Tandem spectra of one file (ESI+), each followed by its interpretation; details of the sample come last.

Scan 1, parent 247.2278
107.082 | 7
115.076 | 6 = C6H11O2+
117.086 | 8
125.092 | 7
135.113 | 7
151.080 | 6
159.144 | 10
161.127 | 7
163.150 | 8
189.162 | 6
191.165 | 7 = C10H23O3+ (loss of C4H8)
202.165 | 7
203.175 | 7
209.194 | 6
212.128 | 7
228.904 | 6
229.214 | 100 = C14H29O2+ (loss of H2O)
230.219 | 13
243.942 | 7
245.142 | 8
245.228 | 10
247.225 | 37 = C14H31O3+ precursor
Call: Best ion formula, uncertain: C14H31O3+. A better scan would help confirm this. Estimated probability 0.74. RT = 7.0 min

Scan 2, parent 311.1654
105.073 | 6
108.049 | 2
109.098 | 4
115.056 | 3
118.080 | 9
125.061 | 2
133.061 | 3
135.043 | 21 = C8H7O2+
146.070 | 7
161.059 | 4 = C10H9O2+
161.094 | 29 = C11H13O+
162.068 | 2
162.097 | 6
177.052 | 5 = C10H9O3+
179.067 | 3
180.072 | 5
181.077 | 4
255.096 | 3
275.279 | 2
309.122 | 3
309.200 | 2
311.162 | 100 = C20H23O3+ precursor
Call: [M+H]+ of C20H22O3; best candidate, uncertain: Avobenzone, COc1ccc(C(=O)CC(=O)c2ccc(C(C)(C)C)cc2)cc1. Likely class: Linear 1,3-diarylpropanoids. Estimated probability 0.58. RT = 7.2 min.
Ranked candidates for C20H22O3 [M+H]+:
0.58 Avobenzone, COc1ccc(C(=O)CC(=O)c2ccc(C(C)(C)C)cc2)cc1
0.42 none of these

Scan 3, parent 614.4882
102.067 | 7
133.086 | 18 = C6H13O3+
177.087 | 8
177.115 | 11
183.203 | 7
201.160 | 7 = C15H21+
228.233 | 9 = C14H30NO+
271.263 | 16 = C17H35O2+
273.172 | 10
274.196 | 8
309.193 | 21
315.289 | 11 = C19H39O3+
327.204 | 8
385.218 | 14
415.250 | 8 = C18H39O10+
439.798 | 7
487.356 | 23
488.360 | 12
597.459 | 54 = C31H65O10+ (loss of NH3)
598.462 | 24
599.453 | 9
614.483 | 100 = C31H68NO10+ precursor
Call: Best ion formula, uncertain: C31H68NO10+. A better scan would help confirm this. Estimated probability 0.53. RT = 7.0 min

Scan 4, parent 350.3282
94.966 | 8
107.070 | 7 = C4H11O3+
111.117 | 8 = C8H15+
115.085 | 14
133.084 | 14
134.093 | 8
146.076 | 8
151.095 | 100 = C6H15O4+
152.099 | 9
175.114 | 8
179.986 | 7
183.214 | 8
186.121 | 9
205.019 | 9
307.249 | 6
309.234 | 7
331.214 | 7
333.298 | 15 = C19H41O4+ (loss of NH3)
335.279 | 7
335.308 | 12
348.268 | 5
Call: Tentatively 2-[2-(2-tridecoxyethoxy)ethoxy]ethanol, CCCCCCCCCCCCCOCCOCCOCCO or a related isomer (C19H40O4, [M+NH4]+). Estimated probability 0.56. RT = 6.8 min.
Ranked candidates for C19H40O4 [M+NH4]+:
0.56 2-[2-(2-tridecoxyethoxy)ethoxy]ethanol, CCCCCCCCCCCCCOCCOCCOCCO
0.44 none of these

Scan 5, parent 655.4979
115.111 | 42 = C7H15O+
117.090 | 26 = C6H13O2+
127.106 | 7
133.084 | 15 = C6H13O3+
173.153 | 100 = C10H21O2+
174.156 | 25
175.133 | 9 = C9H19O3+
217.144 | 7 = C11H21O4+
231.193 | 68 = C13H27O3+
232.198 | 13
233.173 | 16 = C12H25O4+
250.161 | 7
261.198 | 7
275.072 | 7
289.238 | 9 = C16H33O4+
291.210 | 11 = C22H27+
353.167 | 8
377.263 | 11
383.172 | 8
405.324 | 9
429.276 | 7
641.481 | 8 = C33H69O11+ (loss of CH2)
Call: Best ion formula, uncertain: C34H71O11+. Estimated probability 0.50. RT = 6.9 min.
Ranked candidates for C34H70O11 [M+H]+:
0.38 CCCCOC(C)COC(C)COC(C)COC(C)COC(C)COC(C)COC(C)COC(C)COC(C)COC(C)CO
0.62 none of these

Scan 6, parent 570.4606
111.982 | 3
133.085 | 20 = C6H13O3+
177.112 | 14 = C8H17O4+
178.115 | 3
183.210 | 4 = C13H27+
222.132 | 4 = C9H20NO5+
243.133 | 3
271.261 | 7 = C17H35O2+
315.286 | 9
327.206 | 5
353.205 | 3
371.229 | 15 = C16H35O9+
372.222 | 6 = C15H34NO9+
403.182 | 3
465.370 | 4
510.417 | 5
552.372 | 4
553.431 | 69 = C29H61O9+ (loss of NH3)
554.433 | 19
555.438 | 4
568.388 | 4
570.456 | 100 = C29H64NO9+ precursor
Call: Best ion formula, uncertain: C29H64NO9+. Another ion of the same compound would help confirm this. Estimated probability 0.53. RT = 6.9 min

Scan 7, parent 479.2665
125.092 | 2
133.084 | 4 = C6H13O3+
177.111 | 5 = C8H17O4+
195.120 | 2
241.216 | 3
265.160 | 3
271.264 | 2
283.174 | 13 = C12H27O7+
399.306 | 100 = C21H44NaO5+ (loss of SO3)
400.309 | 24
401.315 | 7
402.319 | 3
445.378 | 2
465.378 | 32
466.384 | 3
Call: Tentatively CCCCCCCCCCCCCOCCOCCOCCOCCOS(=O)(=O)O or a related isomer (C21H44O8S, [M+Na]+). Likely class: Organic sulfuric acids and derivatives. Estimated probability 0.51. RT = 6.8 min.
Ranked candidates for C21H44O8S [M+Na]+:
0.51 CCCCCCCCCCCCCOCCOCCOCCOCCOS(=O)(=O)O
0.49 none of these

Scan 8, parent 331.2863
91.055 | 5 = C7H7+
95.086 | 14 = C7H11+
98.979 | 5
105.032 | 6
109.099 | 12 = C8H13+
110.103 | 5
123.116 | 9 = C9H15+
125.095 | 5 = C8H13O+
125.132 | 11 = C9H17+
127.153 | 5
137.130 | 10
149.058 | 33
150.063 | 8
151.142 | 6
165.161 | 10 = C12H21+
221.228 | 24 = C16H29+
239.237 | 35 = C16H31O+ (loss of C3H8O3)
240.238 | 7
257.246 | 9 = C16H33O2+ (loss of C3H6O2)
275.255 | 7 = C16H35O3+ (loss of C3H4O)
313.273 | 100 = C19H37O3+ (loss of H2O)
314.275 | 19
Call: Ion C19H39O4+, likely [M+H]+ of C19H38O4; structure open. Estimated probability 0.78. RT = 7.1 min

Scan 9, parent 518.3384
122.029 | 4
127.160 | 4
133.086 | 6 = C6H13O3+
151.095 | 6 = C6H15O4+
177.090 | 6 = C11H13O2+
211.131 | 4
221.136 | 4
222.138 | 7
239.147 | 17
281.247 | 8 = C18H33O2+
289.170 | 4
348.705 | 4
393.314 | 4
397.136 | 4
421.351 | 100 = C23H49O6+ (loss of H3NO3S)
422.355 | 32
423.352 | 6
438.376 | 42
439.375 | 11
453.267 | 4
507.497 | 4
516.365 | 4
Call: Tentatively CCCCCCCCCCCCCOCCOCCOCCOCCOCCOS(=O)(=O)O or a related isomer (C23H48O9S, [M+NH4]+). Estimated probability 0.58. RT = 7.0 min.
Ranked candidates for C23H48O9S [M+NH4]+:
0.58 CCCCCCCCCCCCCOCCOCCOCCOCCOCCOS(=O)(=O)O
0.42 none of these

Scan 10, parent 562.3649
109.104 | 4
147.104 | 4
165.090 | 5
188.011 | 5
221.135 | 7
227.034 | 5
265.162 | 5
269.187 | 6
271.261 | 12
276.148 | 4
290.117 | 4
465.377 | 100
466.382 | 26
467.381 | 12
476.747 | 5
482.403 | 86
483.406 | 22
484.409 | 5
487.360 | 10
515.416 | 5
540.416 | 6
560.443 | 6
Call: Best ion formula, uncertain: C25H56NO10S+. Another ion of the same compound would help confirm this. RT = 7.0 min

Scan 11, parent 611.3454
124.081 | 4
133.086 | 4
155.097 | 3
163.078 | 3
250.067 | 3
265.187 | 3
273.177 | 3
280.104 | 4
289.079 | 3
309.178 | 3
319.232 | 3
320.174 | 3
395.373 | 3
487.353 | 15 = C25H52NaO7+
489.362 | 3
509.408 | 3
531.385 | 100 = C27H56NaO8+ (loss of SO3)
532.389 | 44
533.393 | 10
574.424 | 3
608.401 | 4
609.441 | 3
Call: Tentatively CCCCCCCCCCCCCOCCOCCOCCOCCOCCOCCOCCOS(=O)(=O)O or a related isomer (C27H56O11S, [M+Na]+). Likely class: Organic sulfuric acids and derivatives. Estimated probability 0.57. RT = 7.0 min.
Ranked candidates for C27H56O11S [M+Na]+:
0.57 CCCCCCCCCCCCCOCCOCCOCCOCCOCCOCCOCCOS(=O)(=O)O
0.43 none of these

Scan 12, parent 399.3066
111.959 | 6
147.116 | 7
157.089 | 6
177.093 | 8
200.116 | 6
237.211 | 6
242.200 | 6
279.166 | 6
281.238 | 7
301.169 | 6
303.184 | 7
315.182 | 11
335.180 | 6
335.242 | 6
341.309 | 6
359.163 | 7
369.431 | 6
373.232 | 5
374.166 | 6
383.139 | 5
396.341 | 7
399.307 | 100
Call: Best ion formula, uncertain: C21H44NaO5+. Another ion of the same compound would help confirm this. RT = 6.9 min

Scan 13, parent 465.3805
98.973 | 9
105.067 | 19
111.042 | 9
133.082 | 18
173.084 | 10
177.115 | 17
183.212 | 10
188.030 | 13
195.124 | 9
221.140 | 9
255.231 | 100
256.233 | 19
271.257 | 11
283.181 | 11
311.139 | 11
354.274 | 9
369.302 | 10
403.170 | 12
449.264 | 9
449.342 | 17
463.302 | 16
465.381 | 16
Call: Best ion formula, uncertain: C25H53O7+. A better scan would help confirm this. RT = 7.0 min

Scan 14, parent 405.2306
107.068 | 4
133.090 | 5
167.038 | 4
200.149 | 4
209.997 | 4
281.049 | 4
325.269 | 100 = C18H38NaO3+ (loss of SO3)
325.375 | 4
326.273 | 9
365.202 | 5
403.138 | 4
403.284 | 15
Call: Ion C18H38NaO6S+, likely [M+Na]+ of C18H38O6S; structure open. A better scan would help confirm this. Estimated probability 0.83. RT = 7.1 min.
Ranked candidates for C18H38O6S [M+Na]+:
0.35 2-(2-tetradecoxyethoxy)ethyl hydrogen sulfate, CCCCCCCCCCCCCCOCCOCCOS(=O)(=O)O
0.65 none of these

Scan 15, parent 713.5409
90.044 | 9
115.112 | 44 = C7H15O+
117.095 | 26
133.086 | 15 = C6H13O3+
173.153 | 100 = C10H21O2+
174.157 | 11
175.136 | 11
231.194 | 42 = C13H27O3+
232.199 | 11
233.169 | 16
270.178 | 10
281.248 | 30 = C18H33O2+
289.239 | 15 = C16H33O4+
313.278 | 13
340.964 | 12
353.122 | 11
407.311 | 11
425.313 | 13 = C21H45O8+
461.409 | 10
695.489 | 13
696.543 | 13
711.459 | 10
Call: Best ion formula, uncertain: C37H77O12+. Likely class: Organooxygen compounds. Estimated probability 0.83. RT = 7.1 min.
Ranked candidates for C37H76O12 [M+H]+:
0.21 CCCCOCCCOCCCOCCCOCCCOCCCOCCCOCCCOCCCOCCCOCCCOCCCO
0.20 CCCCOCC(C)OCC(C)OCC(C)OCC(C)OCC(C)OCC(C)OCC(C)OCC(C)OCC(C)OCC(C)OCC(C)O
0.17 CCCCOC(C)COC(C)COC(C)COC(C)COC(C)COC(C)COC(C)COC(C)COC(C)COC(C)COC(C)CO
0.42 none of these

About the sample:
Source: Homo sapiens
Mass spectrometer: maXis
Preparation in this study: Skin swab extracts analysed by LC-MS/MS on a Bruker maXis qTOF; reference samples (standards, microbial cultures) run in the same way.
Material: skin swab
Data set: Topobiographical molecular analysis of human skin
